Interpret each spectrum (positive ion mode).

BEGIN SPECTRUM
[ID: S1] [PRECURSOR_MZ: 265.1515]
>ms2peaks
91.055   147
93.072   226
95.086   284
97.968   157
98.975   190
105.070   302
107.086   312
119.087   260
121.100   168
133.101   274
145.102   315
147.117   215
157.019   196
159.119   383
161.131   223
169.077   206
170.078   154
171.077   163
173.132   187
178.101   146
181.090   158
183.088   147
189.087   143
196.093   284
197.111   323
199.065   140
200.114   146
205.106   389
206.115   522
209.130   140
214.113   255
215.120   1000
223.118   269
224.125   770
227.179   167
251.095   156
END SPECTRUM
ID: Low-mass fragments fit 171.077 C7H11N2O3+, 107.086 C8H11+, 95.086 C7H11+. No formula scored well. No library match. Observed at 5.5 min.

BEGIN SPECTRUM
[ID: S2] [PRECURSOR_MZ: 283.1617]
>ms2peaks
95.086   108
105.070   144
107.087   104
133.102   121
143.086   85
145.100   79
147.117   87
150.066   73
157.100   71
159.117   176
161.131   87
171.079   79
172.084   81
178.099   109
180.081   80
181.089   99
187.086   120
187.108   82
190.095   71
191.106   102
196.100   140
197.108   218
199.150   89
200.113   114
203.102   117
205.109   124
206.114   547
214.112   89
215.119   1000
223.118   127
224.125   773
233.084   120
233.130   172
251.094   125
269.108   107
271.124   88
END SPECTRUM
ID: Low-mass fragments fit 95.086 C7H11+. No formula scored well. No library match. Observed at 5.5 min.

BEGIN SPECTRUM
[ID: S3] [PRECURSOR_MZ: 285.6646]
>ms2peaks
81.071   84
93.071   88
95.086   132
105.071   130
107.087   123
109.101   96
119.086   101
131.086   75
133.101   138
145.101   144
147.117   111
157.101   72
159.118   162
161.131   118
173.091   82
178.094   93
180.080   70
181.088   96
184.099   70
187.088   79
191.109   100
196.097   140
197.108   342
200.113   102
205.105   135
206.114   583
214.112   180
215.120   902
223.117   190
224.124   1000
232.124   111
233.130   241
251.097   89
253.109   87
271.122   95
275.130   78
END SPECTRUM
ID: Low-mass fragments fit 81.071 C6H9+. No formula scored well. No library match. Observed at 5.5 min.

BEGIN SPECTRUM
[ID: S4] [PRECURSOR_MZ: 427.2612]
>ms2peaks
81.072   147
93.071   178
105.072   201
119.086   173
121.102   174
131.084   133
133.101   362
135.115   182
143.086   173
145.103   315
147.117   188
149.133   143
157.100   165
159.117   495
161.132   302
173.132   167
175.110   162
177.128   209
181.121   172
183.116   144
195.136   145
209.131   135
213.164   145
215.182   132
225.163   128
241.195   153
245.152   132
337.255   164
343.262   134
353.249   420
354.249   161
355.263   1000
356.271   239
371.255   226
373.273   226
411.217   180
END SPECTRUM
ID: Low-mass fragments fit 173.132 C13H17+, 161.132 C12H17+, 159.117 C12H15+, 147.117 C11H15+, 143.086 C11H11+, 133.101 C10H13+, 121.102 C9H13+, 119.086 C9H11+. No formula scored well. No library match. Observed at 5.6 min.

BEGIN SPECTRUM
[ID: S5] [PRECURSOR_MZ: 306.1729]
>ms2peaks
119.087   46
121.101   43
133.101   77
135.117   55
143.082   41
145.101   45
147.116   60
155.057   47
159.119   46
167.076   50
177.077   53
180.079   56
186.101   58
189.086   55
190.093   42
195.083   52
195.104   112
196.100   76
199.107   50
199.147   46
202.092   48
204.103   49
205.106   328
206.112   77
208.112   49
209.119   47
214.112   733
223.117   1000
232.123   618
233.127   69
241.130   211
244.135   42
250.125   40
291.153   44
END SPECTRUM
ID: Low-mass fragments fit 135.117 C10H15+, 133.101 C10H13+. No formula scored well. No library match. Observed at 5.6 min.

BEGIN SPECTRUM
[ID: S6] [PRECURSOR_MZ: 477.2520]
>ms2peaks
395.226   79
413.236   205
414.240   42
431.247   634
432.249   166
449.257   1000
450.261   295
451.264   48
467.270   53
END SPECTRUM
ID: Neutral losses: CO to 449.257, CH2O2 to 431.247, CH2O2 + H2O to 413.236. Candidate ion formulas, none certain: C24H37N4O4S+ 0.11. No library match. Observed at 5.8 min.

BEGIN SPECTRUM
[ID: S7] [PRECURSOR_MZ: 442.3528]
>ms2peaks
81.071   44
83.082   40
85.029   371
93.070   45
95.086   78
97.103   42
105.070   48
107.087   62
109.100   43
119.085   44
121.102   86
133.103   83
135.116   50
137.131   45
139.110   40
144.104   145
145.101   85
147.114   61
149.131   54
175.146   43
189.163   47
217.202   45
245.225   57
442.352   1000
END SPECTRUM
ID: Best ion formula, uncertain: C25H48NO5+. This scan alone may not settle the call. Confidence 0.73. Observed at 6.0 min.
Peaks: 81.071: C6H9+; 85.029: C4H5O2+; 93.070: C7H9+; 95.086: C7H11+; 105.070: C8H9+; 119.085: C9H11+; 121.102: C9H13+; 145.101: C11H13+; 189.163: C14H21+; 442.352: C25H48NO5+ precursor

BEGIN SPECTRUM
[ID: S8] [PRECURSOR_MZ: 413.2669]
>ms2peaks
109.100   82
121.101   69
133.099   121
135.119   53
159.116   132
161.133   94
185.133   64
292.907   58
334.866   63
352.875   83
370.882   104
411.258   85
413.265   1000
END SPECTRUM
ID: [M+Na]+ of C24H38O4; probably 7alpha-hydroxy-3-oxo-5beta-cholan-24-oate, CC(CCC(=O)O)C1CCC2C3C(O)CC4CC(=O)CCC4(C)C3CCC12C or a near isomer. Class: Steroids and steroid derivatives. This scan alone may not settle the call. Confidence 0.81. Observed at 6.0 min.
Peaks: 109.100: C8H13+; 121.101: C9H13+; 159.116: C12H15+; 161.133: C12H17+; 185.133: C14H17+
Possible structures for C24H38O4 [M+Na]+ (probability): 7alpha-hydroxy-3-oxo-5beta-cholan-24-oate, CC(CCC(=O)O)C1CCC2C3C(O)CC4CC(=O)CCC4(C)C3CCC12C 0.42; Apocholic acid, CC(CCC(=O)O)C1CCC2=C3CCC4CC(O)CCC4(C)C3CC(O)C21C 0.22; 3beta,6beta-Dihydroxychol-4-en-24-oic Acid, CC(CCC(=O)O)C1CCC2C3CC(O)C4=CC(O)CCC4(C)C3CCC12C 0.09; 3beta,19-Dihydroxychol-5-en-24-oic Acid, CC(CCC(=O)O)C1CCC2C3CC=C4CC(O)CCC4(CO)C3CCC12C 0.03; not listed 0.24

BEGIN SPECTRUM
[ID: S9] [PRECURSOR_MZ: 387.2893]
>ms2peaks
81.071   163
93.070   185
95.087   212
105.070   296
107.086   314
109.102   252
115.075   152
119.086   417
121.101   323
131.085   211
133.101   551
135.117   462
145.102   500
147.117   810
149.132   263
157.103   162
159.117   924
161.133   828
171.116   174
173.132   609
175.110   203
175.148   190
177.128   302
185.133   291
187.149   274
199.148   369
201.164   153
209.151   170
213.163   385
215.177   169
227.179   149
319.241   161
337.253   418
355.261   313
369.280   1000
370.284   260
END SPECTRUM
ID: [M+H-2H2O]+ of C25H42O5; probably COC(=O)CCC(C)C1CCC2C3C(O)C(O)C4CC(O)CCC4(C)C3CCC12C or a near isomer. Confidence 0.84. Observed at 6.0 min.
Peaks: 93.070: C7H9+; 105.070: C8H9+; 107.086: C8H11+; 109.102: C8H13+; 115.075: C6H11O2+; 119.086: C9H11+; 121.101: C9H13+; 131.085: C10H11+; 133.101: C10H13+; 135.117: C10H15+; 145.102: C11H13+; 147.117: C11H15+; 149.132: C11H17+; 159.117: C12H15+; 161.133: C12H17+; 171.116: C13H15+; 173.132: C13H17+; 175.148: C13H19+; 177.128: C12H17O+; 185.133: C14H17+; 187.149: C14H19+; 199.148: C15H19+; 201.164: C15H21+; 213.163: C16H21+; 227.179: C17H23+; 319.241: C24H31+ (CH8O3 lost); 337.253: C24H33O+ (CH6O2 lost); 369.280: C25H37O2+ (H2O lost)
Possible structures (probability): COC(=O)CCC(C)C1CCC2C3C(O)C(O)C4CC(O)CCC4(C)C3CCC12C as [M+H-2H2O]+ 0.23; COC(=O)CCC(C)C1CCC2C3C(O)CC4(O)CC(O)CCC4(C)C3CCC12C as [M+H-2H2O]+ 0.08; COC(=O)CCC(C)C1CCC2C3CC(=O)C4CC(O)CCC4(C)C3CCC12C as [M+H-H2O]+ 0.04; not listed 0.65

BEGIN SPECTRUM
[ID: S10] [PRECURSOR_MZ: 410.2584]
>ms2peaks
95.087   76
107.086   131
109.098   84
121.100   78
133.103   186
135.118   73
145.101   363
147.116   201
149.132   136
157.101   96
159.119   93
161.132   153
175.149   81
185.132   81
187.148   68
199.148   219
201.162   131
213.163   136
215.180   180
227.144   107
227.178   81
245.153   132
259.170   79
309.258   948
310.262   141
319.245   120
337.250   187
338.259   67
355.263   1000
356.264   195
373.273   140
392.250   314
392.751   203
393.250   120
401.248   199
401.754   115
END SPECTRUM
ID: Candidate ion formulas, none certain: C25H33FN3O+ 0.60. The first would be C25H32FN3O as [M+H]+. Under C25H33FN3O+: peaks explained: 392.250 C25H31FN3+, 338.259 C22H32N3+, 309.258 C23H33+, 227.144 C16H19O+, 199.148 C15H19+, 185.132 C14H17+, 161.132 C12H17+, 159.119 C9H16FO+, 157.101 C12H13+, 149.132 C11H17+, 133.103 C7H14FO+. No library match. Observed at 6.2 min.

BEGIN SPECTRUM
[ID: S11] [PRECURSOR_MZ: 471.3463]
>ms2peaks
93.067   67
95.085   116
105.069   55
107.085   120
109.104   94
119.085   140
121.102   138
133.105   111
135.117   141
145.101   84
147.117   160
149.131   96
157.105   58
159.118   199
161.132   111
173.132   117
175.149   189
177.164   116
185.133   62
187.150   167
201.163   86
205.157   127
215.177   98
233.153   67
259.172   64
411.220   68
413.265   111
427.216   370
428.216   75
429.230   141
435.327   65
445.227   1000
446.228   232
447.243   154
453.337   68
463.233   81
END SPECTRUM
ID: Best ion formula, uncertain: C30H47O4+. This scan alone may not settle the call. Much of the strong signal is not assigned to this ion. Observed at 6.2 min.

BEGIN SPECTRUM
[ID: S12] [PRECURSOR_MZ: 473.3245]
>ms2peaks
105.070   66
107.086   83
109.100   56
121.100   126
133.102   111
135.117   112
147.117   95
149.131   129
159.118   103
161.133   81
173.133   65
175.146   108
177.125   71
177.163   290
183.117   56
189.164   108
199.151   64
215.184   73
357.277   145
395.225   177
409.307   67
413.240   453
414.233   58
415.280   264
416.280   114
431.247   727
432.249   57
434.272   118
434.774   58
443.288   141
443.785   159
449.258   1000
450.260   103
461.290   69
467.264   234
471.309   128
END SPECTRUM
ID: Best ion formula, uncertain: C29H45O5+. This scan alone may not settle the call. Much of the strong signal is not assigned to this ion. Observed at 6.4 min.

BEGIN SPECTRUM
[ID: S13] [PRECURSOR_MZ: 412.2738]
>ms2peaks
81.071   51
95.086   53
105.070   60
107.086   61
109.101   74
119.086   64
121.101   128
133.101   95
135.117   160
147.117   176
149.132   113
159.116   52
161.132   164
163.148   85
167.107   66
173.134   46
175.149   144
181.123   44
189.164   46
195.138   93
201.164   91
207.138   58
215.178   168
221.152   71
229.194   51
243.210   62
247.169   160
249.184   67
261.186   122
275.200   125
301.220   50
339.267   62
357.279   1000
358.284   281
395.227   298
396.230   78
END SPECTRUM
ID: Low-mass fragments fit 163.148 C12H19+, 149.132 C11H17+, 147.117 C11H15+, 135.117 C10H15+, 133.101 C10H13+, 121.101 C9H13+, 119.086 C9H11+, 109.101 C8H13+, 107.086 C8H11+, 105.070 C8H9+. No formula scored well. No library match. Observed at 6.4 min.

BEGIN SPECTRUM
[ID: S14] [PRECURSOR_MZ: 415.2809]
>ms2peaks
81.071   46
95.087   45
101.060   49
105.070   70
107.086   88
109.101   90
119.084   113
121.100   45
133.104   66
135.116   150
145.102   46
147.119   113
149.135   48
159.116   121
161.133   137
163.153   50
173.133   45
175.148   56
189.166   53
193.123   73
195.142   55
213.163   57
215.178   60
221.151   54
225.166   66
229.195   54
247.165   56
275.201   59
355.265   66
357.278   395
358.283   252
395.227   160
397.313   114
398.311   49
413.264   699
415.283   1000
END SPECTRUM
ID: Ion formula C24H40NaO4+; adduct and structure open. Observed at 6.5 min.

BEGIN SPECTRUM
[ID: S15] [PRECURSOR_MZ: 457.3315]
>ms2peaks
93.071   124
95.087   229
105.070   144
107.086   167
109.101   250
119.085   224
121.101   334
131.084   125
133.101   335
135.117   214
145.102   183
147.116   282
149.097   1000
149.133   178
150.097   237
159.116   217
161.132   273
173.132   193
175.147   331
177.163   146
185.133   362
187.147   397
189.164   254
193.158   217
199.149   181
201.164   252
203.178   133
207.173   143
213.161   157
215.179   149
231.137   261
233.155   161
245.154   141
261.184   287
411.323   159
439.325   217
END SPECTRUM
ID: Likely formula C29H44O4 ([M+H]+, ion C29H45O4+). Confidence 0.84. Observed at 6.7 min.
Peaks: 93.071: C7H9+; 105.070: C8H9+; 107.086: C8H11+; 109.101: C8H13+; 119.085: C9H11+; 121.101: C9H13+; 133.101: C10H13+; 135.117: C10H15+; 149.097: C10H13O+; 149.133: C11H17+; 159.116: C12H15+; 173.132: C13H17+; 175.147: C13H19+; 185.133: C14H17+; 187.147: C14H19+; 189.164: C14H21+; 193.158: C13H21O+; 199.149: C15H19+; 201.164: C15H21+; 231.137: C15H19O2+; 245.154: C16H21O2+
Possible structures for C29H44O4 [M+H]+ (probability): 30-Norhederagenin, C=C1CCC2(C(=O)O)CCC3(C)C(=CCC4C5(C)CCC(O)C(C)(CO)C5CCC43C)C2C1 0.09; CC(C)=CCCC1=C2C(CC3(C)C2CC(O)C2C4(C)CCC(O)C(C)C4CCC23C)OC1=O 0.04; not listed 0.87

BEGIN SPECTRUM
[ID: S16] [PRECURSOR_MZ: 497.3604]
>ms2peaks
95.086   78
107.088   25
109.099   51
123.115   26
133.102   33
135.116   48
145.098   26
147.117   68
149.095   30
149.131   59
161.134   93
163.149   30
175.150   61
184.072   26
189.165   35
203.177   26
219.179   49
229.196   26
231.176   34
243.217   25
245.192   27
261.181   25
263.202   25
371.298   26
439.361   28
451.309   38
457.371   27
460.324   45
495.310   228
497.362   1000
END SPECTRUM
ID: Low-mass fragments fit 147.117 C11H15+, 133.102 C10H13+, 95.086 C7H11+. No formula scored well. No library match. Observed at 6.8 min.

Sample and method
Sample origin: Mus musculus
Acquired on: maXis
Preparation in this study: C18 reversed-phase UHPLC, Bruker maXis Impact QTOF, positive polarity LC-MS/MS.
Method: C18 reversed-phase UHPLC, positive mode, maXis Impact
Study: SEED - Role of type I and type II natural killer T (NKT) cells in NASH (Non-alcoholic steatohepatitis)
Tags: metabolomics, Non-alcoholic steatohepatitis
